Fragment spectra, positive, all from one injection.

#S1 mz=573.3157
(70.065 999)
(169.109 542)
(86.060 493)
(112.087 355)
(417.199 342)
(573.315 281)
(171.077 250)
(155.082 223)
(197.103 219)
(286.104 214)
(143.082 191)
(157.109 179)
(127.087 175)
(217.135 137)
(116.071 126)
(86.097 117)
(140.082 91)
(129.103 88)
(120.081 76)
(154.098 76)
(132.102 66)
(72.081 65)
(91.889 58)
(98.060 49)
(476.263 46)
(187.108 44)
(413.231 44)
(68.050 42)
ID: Tentatively NC(N)=NCCCC(N)C(=O)NCC(=O)N1CCCC1C(=O)NC(Cc1ccccc1)C(=O)N1CCCC1C(=O)O or a related isomer (C27H40N8O6, [M+H]+). RT = 3.1 min.
Peak formulas, by exact mass: 68.050 = C4H6N+; 70.065 = C4H8N+; 72.081 = C4H10N+; 86.060 = C4H8NO+; 86.097 = C5H12N+; 98.060 = C5H8NO+; 112.087 = C5H10N3+; 116.071 = C5H10NO2+; 120.081 = C8H10N+; 127.087 = C6H11N2O+; 129.103 = C6H13N2O+; 132.102 = C6H14NO2+; 140.082 = C6H10N3O+; 143.082 = C6H11N2O2+; 154.098 = C7H12N3O+; 155.082 = C7H11N2O2+; 157.109 = C6H13N4O+; 169.109 = C7H13N4O+; 171.077 = C7H11N2O3+; 187.108 = C8H15N2O3+; 286.104 = C11H16N3O6+; 413.231 = C21H29N6O3+; 417.199 = C18H25N8O4+; 573.315 = C27H41N8O6+ precursor
Structure candidates for C27H40N8O6 [M+H]+, most likely first: NC(N)=NCCCC(N)C(=O)NCC(=O)N1CCCC1C(=O)NC(Cc1ccccc1)C(=O)N1CCCC1C(=O)O 42%; not listed 58%

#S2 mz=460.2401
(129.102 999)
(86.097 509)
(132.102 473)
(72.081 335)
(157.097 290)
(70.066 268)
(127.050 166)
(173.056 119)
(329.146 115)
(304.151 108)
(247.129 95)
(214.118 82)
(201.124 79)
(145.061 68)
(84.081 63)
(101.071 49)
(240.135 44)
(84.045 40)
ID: C19H34N5O8+; most likely C19H33N5O8 as [M+H]+. No structure assigned. RT = 3.3 min.
Peak formulas, by exact mass: 70.066 = C4H8N+; 72.081 = C4H10N+; 84.045 = C4H6NO+; 84.081 = C5H10N+; 86.097 = C5H12N+; 101.071 = C4H9N2O+; 127.050 = C5H7N2O2+; 129.102 = C6H13N2O+; 132.102 = C6H14NO2+; 145.061 = C5H9N2O3+; 157.097 = C7H13N2O2+; 173.056 = C6H9N2O4+; 201.124 = C9H17N2O3+; 214.118 = C9H16N3O3+; 240.135 = C11H18N3O3+; 247.129 = C10H19N2O5+; 304.151 = C12H22N3O6+; 329.146 = C13H21N4O6+
Structure candidates for C19H33N5O8 [M+H]+, most likely first: CC(C)CC(NC(=O)C(CC(=O)O)NC(=O)CNC(=O)C(NC(=O)CN)C(C)C)C(=O)O (in silico) 12%; not listed 88%

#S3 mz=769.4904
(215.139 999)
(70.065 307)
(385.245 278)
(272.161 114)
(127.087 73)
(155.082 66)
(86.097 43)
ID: Small ions: 155.082 C7H11N2O2+, 127.087 C6H11N2O+, 70.065 C4H8N+. Possible markers: 70.065 (proline immonium). No confident formula. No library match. RT = 3.2 min

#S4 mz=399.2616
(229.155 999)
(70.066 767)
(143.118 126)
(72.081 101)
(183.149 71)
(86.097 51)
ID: Tentatively CCC(C)C(NC(=O)C1CCCN1C(=O)C(NC(=O)C(C)N)C(C)C)C(=O)O or a related isomer (C19H34N4O5, [M+H]+). RT = 3.3 min.
Peak formulas, by exact mass: 70.066 = C4H8N+; 72.081 = C4H10N+; 86.097 = C5H12N+; 143.118 = C7H15N2O+; 183.149 = C10H19N2O+; 229.155 = C11H21N2O3+
Structure candidates for C19H34N4O5 [M+H]+, most likely first: CCC(C)C(NC(=O)C1CCCN1C(=O)C(NC(=O)C(C)N)C(C)C)C(=O)O 36%; CC(C)CC(NC(=O)C1CCCN1C(=O)C(NC(=O)C(C)N)C(C)C)C(=O)O (in silico) 3%; not listed 61%

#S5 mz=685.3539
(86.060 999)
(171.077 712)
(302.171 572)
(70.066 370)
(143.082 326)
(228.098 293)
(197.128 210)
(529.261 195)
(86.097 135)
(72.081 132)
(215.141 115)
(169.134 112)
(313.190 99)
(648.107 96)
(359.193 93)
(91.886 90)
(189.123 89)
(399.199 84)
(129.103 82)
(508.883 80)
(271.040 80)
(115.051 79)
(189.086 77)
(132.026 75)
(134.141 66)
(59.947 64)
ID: Small ions: 171.077 C7H11N2O3+, 169.134 C9H17N2O+, 143.082 C6H11N2O2+, 129.103 C6H13N2O+, 115.051 C4H7N2O2+, 86.097 C5H12N+, 86.060 C4H8NO+, 72.081 C4H10N+, 70.066 C4H8N+. Possible markers: 70.066 (proline immonium). No confident formula. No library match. RT = 3.1 min

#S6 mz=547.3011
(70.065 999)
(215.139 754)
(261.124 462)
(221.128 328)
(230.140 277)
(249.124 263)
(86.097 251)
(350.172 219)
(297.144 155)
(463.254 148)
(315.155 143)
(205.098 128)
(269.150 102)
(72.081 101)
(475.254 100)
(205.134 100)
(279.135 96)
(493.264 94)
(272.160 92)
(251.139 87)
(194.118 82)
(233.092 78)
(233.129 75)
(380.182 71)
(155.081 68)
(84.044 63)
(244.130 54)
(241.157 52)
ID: Small ions: 155.081 C7H11N2O2+, 86.097 C5H12N+, 84.044 C4H6NO+, 72.081 C4H10N+, 70.065 C4H8N+. Possible markers: 86.097 (leucine or isoleucine immonium), 70.065 (proline immonium). No confident formula. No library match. RT = 3.0 min

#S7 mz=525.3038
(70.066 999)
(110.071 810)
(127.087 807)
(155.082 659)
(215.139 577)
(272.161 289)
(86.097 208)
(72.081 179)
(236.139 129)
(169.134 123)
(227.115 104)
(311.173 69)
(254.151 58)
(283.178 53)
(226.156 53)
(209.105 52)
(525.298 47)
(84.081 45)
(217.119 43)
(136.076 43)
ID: Best ion formula, uncertain: C24H41N6O7+. RT = 3.2 min.
Peak formulas, by exact mass: 70.066 = C4H8N+; 72.081 = C4H10N+; 84.081 = C5H10N+; 86.097 = C5H12N+; 110.071 = C5H8N3+; 127.087 = C6H11N2O+; 136.076 = C8H10NO+; 155.082 = C7H11N2O2+; 169.134 = C9H17N2O+; 215.139 = C10H19N2O3+; 226.156 = C11H20N3O2+; 227.115 = C11H17NO4+•; 236.139 = C12H18N3O2+; 254.151 = C12H20N3O3+; 272.161 = C12H22N3O4+; 311.173 = C14H23N4O4+; 525.298 = C24H41N6O7+ precursor

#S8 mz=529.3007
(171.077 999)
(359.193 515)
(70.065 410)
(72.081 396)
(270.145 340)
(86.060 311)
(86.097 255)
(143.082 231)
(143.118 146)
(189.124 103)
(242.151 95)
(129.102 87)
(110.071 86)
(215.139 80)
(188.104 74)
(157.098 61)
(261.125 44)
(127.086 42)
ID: C23H41N6O8+; most likely C23H40N6O8 as [M+H]+. No structure assigned. Likely class: Carboxylic acids and derivatives. RT = 3.4 min.
Peak formulas, by exact mass: 70.065 = C4H8N+; 72.081 = C4H10N+; 86.060 = C4H8NO+; 86.097 = C5H12N+; 110.071 = C5H8N3+; 127.086 = C6H11N2O+; 129.102 = C6H13N2O+; 143.082 = C6H11N2O2+; 143.118 = C7H15N2O+; 157.098 = C7H13N2O2+; 171.077 = C7H11N2O3+; 188.104 = C7H14N3O3+; 189.124 = C8H17N2O3+; 215.139 = C10H19N2O3+; 242.151 = C11H20N3O3+; 270.145 = C12H20N3O4+; 359.193 = C15H27N4O6+

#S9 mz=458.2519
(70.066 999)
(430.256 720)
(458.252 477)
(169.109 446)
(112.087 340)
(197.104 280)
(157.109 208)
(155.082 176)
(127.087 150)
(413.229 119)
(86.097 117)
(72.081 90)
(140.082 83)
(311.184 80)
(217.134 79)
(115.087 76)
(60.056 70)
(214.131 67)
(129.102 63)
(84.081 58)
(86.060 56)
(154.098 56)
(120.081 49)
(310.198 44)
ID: Best ion formula, uncertain: C22H32N7O4+. Likely class: Carboxylic acids and derivatives. RT = 3.0 min.
Peak formulas, by exact mass: 70.066 = C4H8N+; 72.081 = C4H10N+; 84.081 = C5H10N+; 86.060 = C4H8NO+; 86.097 = C5H12N+; 112.087 = C5H10N3+; 115.087 = C5H11N2O+; 120.081 = C8H10N+; 127.087 = C6H11N2O+; 129.102 = C6H13N2O+; 140.082 = C6H10N3O+; 154.098 = C7H12N3O+; 155.082 = C7H11N2O2+; 157.109 = C6H13N4O+; 169.109 = C7H13N4O+; 197.104 = C8H13N4O2+; 214.131 = C8H16N5O2+; 217.134 = C13H17N2O+; 310.198 = C13H24N7O2+; 311.184 = C13H23N6O3+; 413.229 = C21H29N6O3+; 430.256 = C21H32N7O3+; 458.252 = C22H32N7O4+ precursor
Structure candidates for C22H31N7O4 [M+H]+, most likely first: N=C(N)NCCCC1NC(=O)CNC(=O)C2CCCN2C(=O)C(Cc2ccccc2)NC1=O (in silico) 8%; N=C(N)NCCCC1NC(=O)C(Cc2ccccc2)NC(=O)C2CCCN2C(=O)CNC1=O (in silico) 4%; not listed 88%

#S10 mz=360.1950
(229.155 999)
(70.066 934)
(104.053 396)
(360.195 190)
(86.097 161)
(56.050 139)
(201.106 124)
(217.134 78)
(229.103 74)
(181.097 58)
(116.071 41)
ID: C16H30N3O4S+; most likely C16H29N3O4S as [M+H]+. No structure assigned. Likely class: Carboxylic acids and derivatives. RT = 3.2 min.
Peak formulas, by exact mass: 56.050 = C3H6N+; 70.066 = C4H8N+; 86.097 = C5H12N+; 104.053 = C4H10NS+; 116.071 = C5H10NO2+; 181.097 = C9H13N2O2+; 201.106 = C9H17N2OS+; 217.134 = C13H17N2O+; 229.155 = C11H21N2O3+; 360.195 = C16H30N3O4S+ precursor
Structure candidates for C16H29N3O4S [M+H]+, most likely first: Met-Pro-Leu, CSCCC(N)C(=O)N1CCCC1C(=O)NC(CC(C)C)C(=O)O 20%; Met-Pro-Ile, CCC(C)C(NC(=O)C1CCCN1C(=O)C(N)CCSC)C(=O)O 17%; not listed 63%

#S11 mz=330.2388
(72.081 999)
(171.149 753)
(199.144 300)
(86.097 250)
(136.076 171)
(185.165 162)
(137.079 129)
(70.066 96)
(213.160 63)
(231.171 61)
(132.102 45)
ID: C16H32N3O4+; most likely C16H31N3O4 as [M+H]+. No structure assigned. RT = 3.2 min.
Peak formulas, by exact mass: 70.066 = C4H8N+; 72.081 = C4H10N+; 86.097 = C5H12N+; 132.102 = C6H14NO2+; 136.076 = C8H10NO+; 171.149 = C9H19N2O+; 185.165 = C10H21N2O+; 199.144 = C10H19N2O2+; 213.160 = C11H21N2O2+; 231.171 = C11H23N2O3+
Structure candidates for C16H31N3O4 [M+H]+, most likely first: Val-Val-Leu, CC(C)CC(NC(=O)C(NC(=O)C(N)C(C)C)C(C)C)C(=O)O 29%; Val-Val-Ile, CCC(C)C(NC(=O)C(NC(=O)C(N)C(C)C)C(C)C)C(=O)O 18%; not listed 53%

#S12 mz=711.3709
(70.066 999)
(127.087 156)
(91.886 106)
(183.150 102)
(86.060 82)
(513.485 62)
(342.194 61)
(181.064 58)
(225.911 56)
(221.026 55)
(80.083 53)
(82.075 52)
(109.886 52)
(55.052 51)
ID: C31H51N8O11+; most likely C31H50N8O11 as [M+H]+. No structure assigned. A better scan would help confirm this. RT = 3.1 min.
Peak formulas, by exact mass: 70.066 = C4H8N+; 86.060 = C4H8NO+; 127.087 = C6H11N2O+; 183.150 = C10H19N2O+

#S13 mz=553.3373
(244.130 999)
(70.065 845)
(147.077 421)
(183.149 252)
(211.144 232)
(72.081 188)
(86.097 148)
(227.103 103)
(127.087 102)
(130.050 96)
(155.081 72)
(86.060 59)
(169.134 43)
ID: Tentatively CC(C)CC(N)C(=O)N1CCCC1C(=O)NC(C(=O)N1CCCC1C(=O)NC(CCC(N)=O)C(=O)O)C(C)C or a related isomer (C26H44N6O7, [M+H]+). RT = 3.2 min.
Peak formulas, by exact mass: 70.065 = C4H8N+; 72.081 = C4H10N+; 86.060 = C4H8NO+; 86.097 = C5H12N+; 127.087 = C6H11N2O+; 130.050 = C5H8NO3+; 147.077 = C5H11N2O3+; 155.081 = C7H11N2O2+; 169.134 = C9H17N2O+; 183.149 = C10H19N2O+; 211.144 = C11H19N2O2+; 227.103 = C10H15N2O4+; 244.130 = C10H18N3O4+
Structure candidates for C26H44N6O7 [M+H]+, most likely first: CC(C)CC(N)C(=O)N1CCCC1C(=O)NC(C(=O)N1CCCC1C(=O)NC(CCC(N)=O)C(=O)O)C(C)C 54%; not listed 46%

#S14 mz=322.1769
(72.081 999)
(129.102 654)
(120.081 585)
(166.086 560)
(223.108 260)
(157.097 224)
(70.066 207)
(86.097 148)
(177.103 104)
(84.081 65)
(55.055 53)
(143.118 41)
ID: Tentatively Val-Gly-Phe, CC(C)C(N)C(=O)NCC(=O)NC(Cc1ccccc1)C(=O)O or a related isomer (C16H23N3O4, [M+H]+). Likely class: Polypeptides. RT = 3.3 min.
Peak formulas, by exact mass: 55.055 = C4H7+; 70.066 = C4H8N+; 72.081 = C4H10N+; 84.081 = C5H10N+; 86.097 = C5H12N+; 120.081 = C8H10N+; 129.102 = C6H13N2O+; 143.118 = C7H15N2O+; 157.097 = C7H13N2O2+; 166.086 = C9H12NO2+; 177.103 = C10H13N2O+; 223.108 = C11H15N2O3+
Structure candidates for C16H23N3O4 [M+H]+, most likely first: Val-Gly-Phe, CC(C)C(N)C(=O)NCC(=O)NC(Cc1ccccc1)C(=O)O 68%; not listed 32%

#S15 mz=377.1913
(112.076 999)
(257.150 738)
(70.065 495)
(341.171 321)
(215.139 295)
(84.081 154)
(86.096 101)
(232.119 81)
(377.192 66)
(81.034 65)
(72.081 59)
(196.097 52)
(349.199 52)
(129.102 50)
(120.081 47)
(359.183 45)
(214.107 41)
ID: Mass differences fit C6H10O5 to 215.139. Small ions: 112.076 C6H10NO+, 86.096 C5H12N+, 84.081 C5H10N+, 81.034 C5H5O+, 72.081 C4H10N+, 70.065 C4H8N+. Possible markers: 84.081 (lysine or pipecolate immonium), 70.065 (proline immonium). Formula candidates: C16H29N2O8+ (91% of fragment height). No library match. RT = 3.1 min

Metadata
Organism: Bacteroides thetaiotaomicron
Mass spectrometer: Q Exactive
Preparation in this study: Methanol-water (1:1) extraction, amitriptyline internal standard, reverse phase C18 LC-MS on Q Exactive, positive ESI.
Material: culture supernatant
Treatment: reference chemical mix
Dose: 10 uL
Extract: methanol-water (1:1)
Method: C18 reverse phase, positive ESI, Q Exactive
Time: 12 h
Setting: anaerobic
Strain: VPI-5482
Medium: diluted BHI
Study: Bacteroides thetaiotaomicron
